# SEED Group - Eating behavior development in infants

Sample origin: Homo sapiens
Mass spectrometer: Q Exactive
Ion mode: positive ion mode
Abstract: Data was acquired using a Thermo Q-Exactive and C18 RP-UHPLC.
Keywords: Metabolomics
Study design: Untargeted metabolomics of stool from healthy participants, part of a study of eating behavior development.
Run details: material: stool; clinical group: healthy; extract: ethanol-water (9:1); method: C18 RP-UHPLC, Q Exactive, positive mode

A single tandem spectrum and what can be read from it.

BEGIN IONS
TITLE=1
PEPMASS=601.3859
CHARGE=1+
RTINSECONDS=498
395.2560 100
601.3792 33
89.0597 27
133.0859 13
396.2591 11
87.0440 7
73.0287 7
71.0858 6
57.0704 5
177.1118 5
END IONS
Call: Likely formula C37H54O5 ([M+Na]+, ion C37H54NaO5+). Another ion of the same compound would help confirm this.
